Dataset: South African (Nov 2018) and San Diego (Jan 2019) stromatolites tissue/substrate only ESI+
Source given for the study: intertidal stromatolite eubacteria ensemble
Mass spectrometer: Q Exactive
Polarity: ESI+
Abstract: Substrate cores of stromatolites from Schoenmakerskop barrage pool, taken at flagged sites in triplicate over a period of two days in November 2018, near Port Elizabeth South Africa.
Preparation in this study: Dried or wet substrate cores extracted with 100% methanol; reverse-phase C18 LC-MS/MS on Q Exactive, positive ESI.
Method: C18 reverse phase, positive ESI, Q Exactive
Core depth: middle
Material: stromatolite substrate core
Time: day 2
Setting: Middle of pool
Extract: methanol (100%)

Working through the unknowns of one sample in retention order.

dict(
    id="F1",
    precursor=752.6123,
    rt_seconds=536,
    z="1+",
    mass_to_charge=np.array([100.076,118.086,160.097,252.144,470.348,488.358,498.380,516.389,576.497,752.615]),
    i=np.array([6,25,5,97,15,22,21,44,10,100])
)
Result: By mass alone: 160.097 C7H14NO3+, 118.086 C5H12NO2+, 100.076 C5H10NO+.

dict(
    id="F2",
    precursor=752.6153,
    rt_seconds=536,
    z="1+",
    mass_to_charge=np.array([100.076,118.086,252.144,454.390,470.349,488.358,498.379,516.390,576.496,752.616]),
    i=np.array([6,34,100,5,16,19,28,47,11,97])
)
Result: By mass alone: 118.086 C5H12NO2+, 100.076 C5H10NO+. Formula candidates: C43H82N3O7+ (score 0.28, explains 84%).

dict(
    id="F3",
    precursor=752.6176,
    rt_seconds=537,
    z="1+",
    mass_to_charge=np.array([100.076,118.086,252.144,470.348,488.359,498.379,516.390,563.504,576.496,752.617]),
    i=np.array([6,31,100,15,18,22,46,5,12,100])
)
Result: By mass alone: 118.086 C5H12NO2+, 100.076 C5H10NO+. Formula candidates: C43H82N3O7+ (score 0.14, explains 94%).

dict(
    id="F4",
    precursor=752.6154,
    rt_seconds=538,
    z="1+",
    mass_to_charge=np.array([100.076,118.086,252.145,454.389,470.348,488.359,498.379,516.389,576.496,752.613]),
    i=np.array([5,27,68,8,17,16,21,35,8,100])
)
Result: By mass alone: 118.086 C5H12NO2+, 100.076 C5H10NO+. Formula candidates: C43H82N3O7+ (score 0.17, explains 87%).

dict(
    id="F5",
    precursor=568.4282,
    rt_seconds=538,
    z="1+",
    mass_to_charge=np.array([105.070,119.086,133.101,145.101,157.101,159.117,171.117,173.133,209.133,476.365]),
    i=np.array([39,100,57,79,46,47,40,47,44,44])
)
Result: By mass alone: 173.133 C13H17+, 171.117 C13H15+, 159.117 C12H15+, 157.101 C12H13+, 145.101 C11H13+, 133.101 C10H13+, 119.086 C9H11+, 105.070 C8H9+. Formula candidates: C36H59NO2P+ (score 0.19, explains 100%).

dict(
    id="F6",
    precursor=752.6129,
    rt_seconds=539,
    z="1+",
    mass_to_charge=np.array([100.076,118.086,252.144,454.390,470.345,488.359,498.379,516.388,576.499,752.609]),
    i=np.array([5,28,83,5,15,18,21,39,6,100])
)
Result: By mass alone: 118.086 C5H12NO2+, 100.076 C5H10NO+.

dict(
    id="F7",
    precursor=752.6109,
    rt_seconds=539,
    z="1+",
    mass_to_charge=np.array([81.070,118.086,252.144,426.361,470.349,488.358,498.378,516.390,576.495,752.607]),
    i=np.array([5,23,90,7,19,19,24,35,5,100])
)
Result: By mass alone: 118.086 C5H12NO2+, 81.070 C6H9+.

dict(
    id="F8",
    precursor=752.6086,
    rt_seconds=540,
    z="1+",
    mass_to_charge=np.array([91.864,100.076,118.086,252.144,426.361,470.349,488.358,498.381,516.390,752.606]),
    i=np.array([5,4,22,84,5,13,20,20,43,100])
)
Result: By mass alone: 118.086 C5H12NO2+, 100.076 C5H10NO+.

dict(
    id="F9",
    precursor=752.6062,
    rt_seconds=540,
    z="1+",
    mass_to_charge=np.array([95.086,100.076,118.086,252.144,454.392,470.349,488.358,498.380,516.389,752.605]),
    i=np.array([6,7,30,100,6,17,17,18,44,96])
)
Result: By mass alone: 118.086 C5H12NO2+, 100.076 C5H10NO+, 95.086 C7H11+. Formula candidates: C44H82NO8+ (score 0.33, explains 81%).

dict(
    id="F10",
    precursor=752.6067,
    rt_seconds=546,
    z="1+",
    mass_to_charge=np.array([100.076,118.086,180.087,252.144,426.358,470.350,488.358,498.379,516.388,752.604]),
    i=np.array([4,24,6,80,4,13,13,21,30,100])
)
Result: By mass alone: 118.086 C5H12NO2+. Formula candidates: C44H82NO8+ (score 0.20, explains 78%).

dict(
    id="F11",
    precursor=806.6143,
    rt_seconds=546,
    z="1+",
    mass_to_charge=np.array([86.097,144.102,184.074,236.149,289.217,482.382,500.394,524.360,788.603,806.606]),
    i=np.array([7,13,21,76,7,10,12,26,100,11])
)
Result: Neutral losses: H2O to 788.603. By mass alone: 144.102 C7H14NO2+, 86.097 C5H12N+.

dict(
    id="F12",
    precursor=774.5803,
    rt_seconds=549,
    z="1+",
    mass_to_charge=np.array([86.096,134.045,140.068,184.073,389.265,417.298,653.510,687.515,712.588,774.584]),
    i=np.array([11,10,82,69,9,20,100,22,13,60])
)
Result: Tentatively the lipid PC O-38:6 (C46H82NO7P, [M+H-H2O]+).
Peak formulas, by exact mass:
- 86.096 C5H12N+
- 184.073 C5H15NO4P+
- 774.584 C46H81NO6P+ precursor

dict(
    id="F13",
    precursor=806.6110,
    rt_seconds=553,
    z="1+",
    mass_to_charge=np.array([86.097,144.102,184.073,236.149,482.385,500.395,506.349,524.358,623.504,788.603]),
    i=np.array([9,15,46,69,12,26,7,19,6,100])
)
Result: By mass alone: 144.102 C7H14NO2+, 86.097 C5H12N+.

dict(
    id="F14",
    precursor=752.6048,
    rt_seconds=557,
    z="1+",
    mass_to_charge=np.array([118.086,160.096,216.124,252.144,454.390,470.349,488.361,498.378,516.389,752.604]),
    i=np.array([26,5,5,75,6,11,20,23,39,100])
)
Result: Formula candidates: C44H82NO8+ (score 0.87, explains 76%). The first would be C44H81NO8 as [M+H]+. Assuming C44H82NO8+: assigned ions: 516.389 C28H54NO7+, 498.378 C28H52NO6+, 470.349 C26H48NO6+, 454.390 C27H52NO4+, 252.144 C10H22NO6+, 216.124 C10H18NO4+, 160.096 C7H14NO3+, 118.086 C5H12NO2+.

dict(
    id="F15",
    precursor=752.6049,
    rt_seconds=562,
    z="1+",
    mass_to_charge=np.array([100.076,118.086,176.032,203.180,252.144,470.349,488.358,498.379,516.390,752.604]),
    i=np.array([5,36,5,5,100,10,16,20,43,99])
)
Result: Ion formula probably C44H82NO8+. This scan alone may not settle the call.
Peak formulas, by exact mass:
- 100.076 C5H10NO+
- 118.086 C5H12NO2+
- 203.180 C15H23+
- 252.144 C10H22NO6+
- 470.349 C26H48NO6+
- 488.358 C26H50NO7+
- 498.379 C28H52NO6+
- 516.390 C28H54NO7+
- 752.604 C44H82NO8+ precursor

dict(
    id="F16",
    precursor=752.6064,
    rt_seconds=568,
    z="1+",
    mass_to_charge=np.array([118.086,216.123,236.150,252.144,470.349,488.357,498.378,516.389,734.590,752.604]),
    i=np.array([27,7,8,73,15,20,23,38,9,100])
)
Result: Ion formula probably C44H82NO8+. This scan alone may not settle the call.
Peak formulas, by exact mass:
- 118.086 C5H12NO2+
- 216.123 C10H18NO4+
- 236.150 C10H22NO5+
- 252.144 C10H22NO6+
- 470.349 C26H48NO6+
- 488.357 C26H50NO7+
- 498.378 C28H52NO6+
- 516.389 C28H54NO7+
- 752.604 C44H82NO8+ precursor

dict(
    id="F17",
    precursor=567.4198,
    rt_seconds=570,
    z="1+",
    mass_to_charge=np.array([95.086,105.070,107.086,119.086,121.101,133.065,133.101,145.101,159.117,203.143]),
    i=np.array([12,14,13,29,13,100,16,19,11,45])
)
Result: Tentatively 4'-hydroxyechinenone, CC(C=CC=C(C)C=CC1=C(C)C(=O)CCC1(C)C)=CC=CC=C(C)C=CC=C(C)C=CC1=C(C)C(O)CCC1(C)C or a related isomer (C40H54O2, [M+H]+). Class: Prenol lipids.
Peak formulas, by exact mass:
- 95.086 C7H11+
- 105.070 C8H9+
- 107.086 C8H11+
- 119.086 C9H11+
- 121.101 C9H13+
- 133.065 C9H9O+
- 133.101 C10H13+
- 145.101 C11H13+
- 159.117 C12H15+
- 203.143 C14H19O+
Structure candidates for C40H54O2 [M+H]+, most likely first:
- 3'-Hydroxyechinenone, CC(C=CC=C(C)C=CC1=C(C)CC(O)CC1(C)C)=CC=CC=C(C)C=CC=C(C)C=CC1=C(C)C(=O)CCC1(C)C: 0.17
- 4'-hydroxyechinenone, CC(C=CC=C(C)C=CC1=C(C)C(=O)CCC1(C)C)=CC=CC=C(C)C=CC=C(C)C=CC1=C(C)C(O)CCC1(C)C: 0.10
- CC(C=CC=C(C)C=CC1=C(C)C(=O)CCC1(C)C)=CC=CC=C(C)C=CC=C(C)C=CC1=C(C)CCC(O)C1(C)C: 0.04
- none of these: 0.69

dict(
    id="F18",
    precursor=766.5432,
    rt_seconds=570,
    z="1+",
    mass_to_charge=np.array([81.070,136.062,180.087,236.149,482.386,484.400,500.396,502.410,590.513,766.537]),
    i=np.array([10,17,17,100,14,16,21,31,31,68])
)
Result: Neutral losses: C6H8O6 to 590.513. By mass alone: 136.062 C5H6N5+, 81.070 C6H9+. Often a marker: 136.062 (protonated adenine); isomers are possible.

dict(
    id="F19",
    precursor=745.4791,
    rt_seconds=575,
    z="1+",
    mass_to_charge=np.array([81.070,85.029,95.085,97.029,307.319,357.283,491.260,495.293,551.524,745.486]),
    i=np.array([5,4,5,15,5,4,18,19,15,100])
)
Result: By mass alone: 97.029 C5H5O2+, 95.085 C7H11+, 85.029 C4H5O2+, 81.070 C6H9+.

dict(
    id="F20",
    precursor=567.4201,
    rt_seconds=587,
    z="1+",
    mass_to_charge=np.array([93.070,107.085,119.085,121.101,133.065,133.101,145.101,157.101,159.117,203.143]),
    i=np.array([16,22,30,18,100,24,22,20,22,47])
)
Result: Tentatively 4'-hydroxyechinenone, CC(C=CC=C(C)C=CC1=C(C)C(=O)CCC1(C)C)=CC=CC=C(C)C=CC=C(C)C=CC1=C(C)C(O)CCC1(C)C or a related isomer (C40H54O2, [M+H]+). Class: Prenol lipids.
Peak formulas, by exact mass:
- 93.070 C7H9+
- 107.085 C8H11+
- 119.085 C9H11+
- 121.101 C9H13+
- 133.065 C9H9O+
- 133.101 C10H13+
- 145.101 C11H13+
- 157.101 C12H13+
- 159.117 C12H15+
- 203.143 C14H19O+
Structure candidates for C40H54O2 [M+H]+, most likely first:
- 3'-Hydroxyechinenone, CC(C=CC=C(C)C=CC1=C(C)CC(O)CC1(C)C)=CC=CC=C(C)C=CC=C(C)C=CC1=C(C)C(=O)CCC1(C)C: 0.17
- 4'-hydroxyechinenone, CC(C=CC=C(C)C=CC1=C(C)C(=O)CCC1(C)C)=CC=CC=C(C)C=CC=C(C)C=CC1=C(C)C(O)CCC1(C)C: 0.10
- CC(C=CC=C(C)C=CC1=C(C)C(=O)CCC1(C)C)=CC=CC=C(C)C=CC=C(C)C=CC1=C(C)CCC(O)C1(C)C: 0.04
- none of these: 0.69

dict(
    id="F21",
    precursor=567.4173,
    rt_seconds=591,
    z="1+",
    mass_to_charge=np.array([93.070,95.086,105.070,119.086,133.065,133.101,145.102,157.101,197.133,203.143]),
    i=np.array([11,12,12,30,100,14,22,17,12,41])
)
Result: Tentatively 4'-hydroxyechinenone, CC(C=CC=C(C)C=CC1=C(C)C(=O)CCC1(C)C)=CC=CC=C(C)C=CC=C(C)C=CC1=C(C)C(O)CCC1(C)C or a related isomer (C40H54O2, [M+H]+). Class: Prenol lipids.
Peak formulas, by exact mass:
- 93.070 C7H9+
- 95.086 C7H11+
- 105.070 C8H9+
- 119.086 C9H11+
- 133.065 C9H9O+
- 133.101 C10H13+
- 145.102 C11H13+
- 157.101 C12H13+
- 197.133 C15H17+
- 203.143 C14H19O+
Structure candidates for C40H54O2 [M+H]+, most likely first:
- 3'-Hydroxyechinenone, CC(C=CC=C(C)C=CC1=C(C)CC(O)CC1(C)C)=CC=CC=C(C)C=CC=C(C)C=CC1=C(C)C(=O)CCC1(C)C: 0.17
- 4'-hydroxyechinenone, CC(C=CC=C(C)C=CC1=C(C)C(=O)CCC1(C)C)=CC=CC=C(C)C=CC=C(C)C=CC1=C(C)C(O)CCC1(C)C: 0.10
- CC(C=CC=C(C)C=CC1=C(C)C(=O)CCC1(C)C)=CC=CC=C(C)C=CC=C(C)C=CC1=C(C)CCC(O)C1(C)C: 0.04
- none of these: 0.69

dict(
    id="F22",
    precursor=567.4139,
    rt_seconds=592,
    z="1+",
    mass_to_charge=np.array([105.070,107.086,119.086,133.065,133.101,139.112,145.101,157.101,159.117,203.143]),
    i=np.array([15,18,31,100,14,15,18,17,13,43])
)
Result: By mass alone: 159.117 C12H15+, 157.101 C12H13+, 145.101 C11H13+, 139.112 C9H15O+, 133.101 C10H13+, 119.086 C9H11+, 107.086 C8H11+, 105.070 C8H9+.

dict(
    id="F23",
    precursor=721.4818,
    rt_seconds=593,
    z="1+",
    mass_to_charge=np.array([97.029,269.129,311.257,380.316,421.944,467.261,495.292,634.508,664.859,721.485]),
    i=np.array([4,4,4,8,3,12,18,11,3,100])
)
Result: By mass alone: 97.029 C5H5O2+.

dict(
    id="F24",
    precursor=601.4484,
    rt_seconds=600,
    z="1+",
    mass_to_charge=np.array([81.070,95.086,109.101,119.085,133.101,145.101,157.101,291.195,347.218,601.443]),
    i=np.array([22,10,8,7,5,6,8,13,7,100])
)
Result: By mass alone: 157.101 C12H13+, 145.101 C11H13+, 133.101 C10H13+, 109.101 C8H13+, 95.086 C7H11+, 81.070 C6H9+. Formula candidates: C37H61O6+ (score 0.27, explains 81%).

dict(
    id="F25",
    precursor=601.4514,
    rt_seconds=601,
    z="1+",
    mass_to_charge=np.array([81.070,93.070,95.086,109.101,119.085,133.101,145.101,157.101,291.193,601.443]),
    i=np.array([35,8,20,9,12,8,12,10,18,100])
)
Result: By mass alone: 157.101 C12H13+, 145.101 C11H13+, 133.101 C10H13+, 119.085 C9H11+, 109.101 C8H13+, 95.086 C7H11+, 93.070 C7H9+, 81.070 C6H9+.

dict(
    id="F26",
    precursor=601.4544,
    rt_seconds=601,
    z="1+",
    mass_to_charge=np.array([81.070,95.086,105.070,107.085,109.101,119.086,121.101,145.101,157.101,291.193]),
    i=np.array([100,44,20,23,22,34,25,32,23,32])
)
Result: By mass alone: 157.101 C12H13+, 145.101 C11H13+, 121.101 C9H13+, 119.086 C9H11+, 109.101 C8H13+, 107.085 C8H11+, 105.070 C8H9+, 95.086 C7H11+, 81.070 C6H9+. Formula candidates: C31H61N4O7+ (score 0.33, explains 94%).

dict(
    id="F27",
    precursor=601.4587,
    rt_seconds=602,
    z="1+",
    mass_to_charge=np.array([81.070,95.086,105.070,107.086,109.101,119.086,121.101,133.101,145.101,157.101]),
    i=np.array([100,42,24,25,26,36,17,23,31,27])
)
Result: Formula candidates: C36H61N2O5+ (score 0.74, explains 100%). Assuming C36H61N2O5+: peaks explained: 157.101 C12H13+, 145.101 C11H13+, 133.101 C10H13+, 121.101 C9H13+, 119.086 C9H11+, 109.101 C8H13+, 107.086 C8H11+, 105.070 C8H9+, 95.086 C7H11+, 81.070 C6H9+.

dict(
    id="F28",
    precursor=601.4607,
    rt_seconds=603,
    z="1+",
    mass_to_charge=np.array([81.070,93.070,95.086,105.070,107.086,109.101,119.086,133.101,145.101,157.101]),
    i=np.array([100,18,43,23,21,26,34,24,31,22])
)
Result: By mass alone: 157.101 C12H13+, 145.101 C11H13+, 133.101 C10H13+, 119.086 C9H11+, 109.101 C8H13+, 107.086 C8H11+, 105.070 C8H9+, 95.086 C7H11+, 93.070 C7H9+, 81.070 C6H9+. Formula candidates: C34H66O6P+ (score 0.25, explains 100%); C41H61O3+ (score 0.19, explains 100%).

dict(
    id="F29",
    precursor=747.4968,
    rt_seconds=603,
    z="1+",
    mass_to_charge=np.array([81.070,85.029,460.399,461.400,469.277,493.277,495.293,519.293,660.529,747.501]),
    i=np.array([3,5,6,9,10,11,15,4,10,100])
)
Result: By mass alone: 85.029 C4H5O2+, 81.070 C6H9+. Formula candidates: C41H73NaO8P+ (score 0.09, explains 89%).

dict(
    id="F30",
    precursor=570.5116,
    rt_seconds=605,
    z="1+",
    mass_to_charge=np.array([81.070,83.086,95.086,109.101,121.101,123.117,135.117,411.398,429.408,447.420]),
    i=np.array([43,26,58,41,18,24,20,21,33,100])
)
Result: By mass alone: 135.117 C10H15+, 123.117 C9H15+, 121.101 C9H13+, 109.101 C8H13+, 95.086 C7H11+, 83.086 C6H11+, 81.070 C6H9+. Formula candidates: C34H68NO5+ (score 0.13, explains 77%).

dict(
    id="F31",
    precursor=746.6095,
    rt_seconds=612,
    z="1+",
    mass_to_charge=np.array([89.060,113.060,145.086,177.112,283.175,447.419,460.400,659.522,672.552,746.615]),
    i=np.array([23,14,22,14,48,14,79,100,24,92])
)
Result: By mass alone: 145.086 C7H13O3+, 113.060 C6H9O2+, 89.060 C4H9O2+. Often a marker: 89.060 (polyethylene glycol unit); isomers are possible.

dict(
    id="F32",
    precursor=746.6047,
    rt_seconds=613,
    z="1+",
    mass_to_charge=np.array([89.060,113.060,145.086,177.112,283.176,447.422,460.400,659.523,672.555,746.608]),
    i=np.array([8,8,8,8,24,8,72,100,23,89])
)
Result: By mass alone: 145.086 C7H13O3+, 113.060 C6H9O2+, 89.060 C4H9O2+.

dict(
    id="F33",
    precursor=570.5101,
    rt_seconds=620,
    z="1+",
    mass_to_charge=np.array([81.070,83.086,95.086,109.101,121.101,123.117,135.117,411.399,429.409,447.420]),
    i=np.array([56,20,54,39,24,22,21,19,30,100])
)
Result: Ion formula probably C34H68NO5+. Another ion of the same compound would help confirm this.
Peak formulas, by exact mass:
- 81.070 C6H9+
- 83.086 C6H11+
- 95.086 C7H11+
- 109.101 C8H13+
- 121.101 C9H13+
- 123.117 C9H15+
- 135.117 C10H15+

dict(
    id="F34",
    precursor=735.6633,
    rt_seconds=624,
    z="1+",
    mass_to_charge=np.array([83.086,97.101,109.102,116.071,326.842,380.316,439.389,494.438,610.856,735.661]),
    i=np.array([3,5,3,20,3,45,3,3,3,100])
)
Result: By mass alone: 116.071 C5H10NO2+, 109.102 C8H13+, 97.101 C7H13+, 83.086 C6H11+. Formula candidates: C45H87N2O5+ (score 0.25, explains 63%).
